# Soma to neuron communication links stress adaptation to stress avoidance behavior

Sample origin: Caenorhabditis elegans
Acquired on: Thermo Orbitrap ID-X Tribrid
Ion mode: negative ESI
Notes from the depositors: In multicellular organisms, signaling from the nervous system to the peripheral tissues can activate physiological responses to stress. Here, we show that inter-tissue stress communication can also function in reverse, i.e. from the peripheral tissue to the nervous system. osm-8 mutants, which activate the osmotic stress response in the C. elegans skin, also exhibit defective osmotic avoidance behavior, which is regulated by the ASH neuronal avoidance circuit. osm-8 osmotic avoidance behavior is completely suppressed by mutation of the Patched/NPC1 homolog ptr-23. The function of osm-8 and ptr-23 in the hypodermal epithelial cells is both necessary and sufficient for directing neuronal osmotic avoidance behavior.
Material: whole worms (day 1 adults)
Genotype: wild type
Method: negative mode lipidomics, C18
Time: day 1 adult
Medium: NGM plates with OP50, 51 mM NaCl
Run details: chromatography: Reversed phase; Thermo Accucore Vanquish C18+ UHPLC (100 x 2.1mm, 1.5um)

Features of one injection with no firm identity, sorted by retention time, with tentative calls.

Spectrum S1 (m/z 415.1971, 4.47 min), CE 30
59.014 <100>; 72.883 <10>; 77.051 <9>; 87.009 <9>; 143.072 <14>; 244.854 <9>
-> Ion formula probably C20H31O9-. (p = 0.71) The spectrum may be mixed.
Fragment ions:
143.072: C7H11O3-
87.009: C3H3O3-
59.014: C2H3O2-

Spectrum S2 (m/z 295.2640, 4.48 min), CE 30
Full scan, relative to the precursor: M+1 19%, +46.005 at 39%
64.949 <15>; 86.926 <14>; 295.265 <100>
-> Ion formula probably C19H35O2-. Another ion of the same compound would help confirm this.

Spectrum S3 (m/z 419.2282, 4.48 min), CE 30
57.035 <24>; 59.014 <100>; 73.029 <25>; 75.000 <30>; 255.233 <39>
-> Ion formula probably C20H35O9-. (p = 0.64) The spectrum may be mixed.
Fragment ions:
255.233: C16H31O2-
73.029: C3H5O2-
59.014: C2H3O2-
57.035: C3H5O-

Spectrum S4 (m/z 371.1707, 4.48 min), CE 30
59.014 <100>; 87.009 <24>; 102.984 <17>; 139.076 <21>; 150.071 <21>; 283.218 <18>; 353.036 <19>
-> Ion formula probably C18H27O8-. (p = 0.64) The spectrum may be mixed.
Fragment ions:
139.076: C8H11O2-
87.009: C3H3O3-
59.014: C2H3O2-

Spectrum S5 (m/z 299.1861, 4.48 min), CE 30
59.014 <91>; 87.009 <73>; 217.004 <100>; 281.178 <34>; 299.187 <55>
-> Ion formula probably C16H27O5-. (p = 0.62) The spectrum may be mixed.
Fragment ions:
299.187: precursor
87.009: C3H3O3-
59.014: C2H3O2-

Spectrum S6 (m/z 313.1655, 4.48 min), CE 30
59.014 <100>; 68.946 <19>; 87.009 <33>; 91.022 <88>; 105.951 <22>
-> Ion formula probably C16H25O6-. This scan alone may not settle the call. (p = 0.76) The spectrum may be mixed.
Fragment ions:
87.009: C3H3O3-
59.014: C2H3O2-

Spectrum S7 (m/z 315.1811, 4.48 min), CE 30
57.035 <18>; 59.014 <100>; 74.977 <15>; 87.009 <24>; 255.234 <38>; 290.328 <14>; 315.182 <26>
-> Ion formula probably C16H27O6-. (p = 0.66) The spectrum may be mixed.
Fragment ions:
315.182: precursor
87.009: C3H3O3-
59.014: C2H3O2-
57.035: C3H5O-

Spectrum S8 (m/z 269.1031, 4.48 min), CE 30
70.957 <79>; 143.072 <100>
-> Ion formula probably C13H17O6-. This scan alone may not settle the call. (p = 0.83) The spectrum may be mixed.
Fragment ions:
143.072: C7H11O3-

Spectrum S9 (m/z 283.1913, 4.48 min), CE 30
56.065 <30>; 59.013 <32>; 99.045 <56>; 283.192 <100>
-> C16H27O4-; most likely C16H28O4 as [M-H]-. No structure assigned. (p = 0.75) The spectrum may be mixed.
Fragment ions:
283.192: precursor
99.045: C5H7O2-
59.013: C2H3O2-

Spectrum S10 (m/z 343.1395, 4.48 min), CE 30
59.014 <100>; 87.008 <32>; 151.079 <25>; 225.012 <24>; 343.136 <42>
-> Ion formula probably C16H23O8-. (p = 0.71) The spectrum may be mixed.
Fragment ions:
343.136: precursor
87.008: C3H3O3-
59.014: C2H3O2-

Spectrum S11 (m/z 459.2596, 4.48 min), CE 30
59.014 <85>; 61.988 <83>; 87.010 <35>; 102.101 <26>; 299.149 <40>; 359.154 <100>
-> Ion formula probably C23H39O9-. This scan alone may not settle the call. Some main peaks are unassigned, so the spectrum may be mixed. The spectrum may be mixed.

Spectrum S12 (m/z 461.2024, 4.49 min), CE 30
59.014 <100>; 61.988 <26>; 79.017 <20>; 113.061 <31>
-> Ion formula probably C21H33O11-. This scan alone may not settle the call. (p = 0.90) The spectrum may be mixed.
Fragment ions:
113.061: C6H9O2-
59.014: C2H3O2-

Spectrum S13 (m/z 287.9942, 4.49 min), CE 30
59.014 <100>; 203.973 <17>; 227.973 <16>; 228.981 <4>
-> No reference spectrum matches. Tentative formulas, best first: C10H8Cl2N3O3- (85% of fragment height); C8H8N3O5P2- (92% of fragment height). Neutral losses: C2H4O2 to 227.973.

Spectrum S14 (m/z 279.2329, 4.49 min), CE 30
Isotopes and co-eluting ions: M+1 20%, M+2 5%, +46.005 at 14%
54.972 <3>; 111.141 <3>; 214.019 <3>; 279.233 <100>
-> The ion is C18H31O2-. This scan alone may not settle the call.

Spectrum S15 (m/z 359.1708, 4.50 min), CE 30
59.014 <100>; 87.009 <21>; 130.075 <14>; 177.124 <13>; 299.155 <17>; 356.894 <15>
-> The ion is C17H27O8-. This scan alone may not settle the call. (p = 0.97) The spectrum may be mixed.
Fragment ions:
87.009: C3H3O3-
59.014: C2H3O2-

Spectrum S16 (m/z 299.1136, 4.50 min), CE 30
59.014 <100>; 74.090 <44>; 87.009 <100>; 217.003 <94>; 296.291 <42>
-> Ion formula probably C14H19O7-. This scan alone may not settle the call. (p = 0.88) The spectrum may be mixed.
Fragment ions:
87.009: C3H3O3-
59.014: C2H3O2-

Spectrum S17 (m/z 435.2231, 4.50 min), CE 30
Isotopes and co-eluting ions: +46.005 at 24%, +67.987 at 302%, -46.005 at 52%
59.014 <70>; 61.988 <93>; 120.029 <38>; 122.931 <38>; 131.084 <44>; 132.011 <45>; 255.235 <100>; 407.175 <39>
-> Ion formula probably C20H35O10-. Another ion of the same compound would help confirm this. Some main peaks are unassigned, so the spectrum may be mixed.

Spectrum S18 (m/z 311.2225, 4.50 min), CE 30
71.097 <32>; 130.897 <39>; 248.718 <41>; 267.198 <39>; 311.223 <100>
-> Ion formula probably C18H31O4-. The spectrum may be mixed.

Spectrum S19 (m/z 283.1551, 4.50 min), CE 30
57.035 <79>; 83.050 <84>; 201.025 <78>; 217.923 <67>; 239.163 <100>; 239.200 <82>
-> The ion is C15H23O5-. This scan alone may not settle the call. The spectrum may be mixed.

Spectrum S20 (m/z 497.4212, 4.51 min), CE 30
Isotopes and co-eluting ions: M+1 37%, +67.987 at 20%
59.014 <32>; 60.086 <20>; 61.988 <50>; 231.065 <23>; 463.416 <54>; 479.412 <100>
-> The ion is C30H57O5-.

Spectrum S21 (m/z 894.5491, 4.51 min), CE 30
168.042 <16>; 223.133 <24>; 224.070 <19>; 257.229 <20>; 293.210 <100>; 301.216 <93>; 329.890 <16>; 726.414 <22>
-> The ion is C48H81NO12P-.

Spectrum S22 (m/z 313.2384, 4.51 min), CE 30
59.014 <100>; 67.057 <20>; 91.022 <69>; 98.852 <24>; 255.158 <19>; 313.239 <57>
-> Ion formula probably C18H33O4-. This scan alone may not settle the call. The spectrum may be mixed.
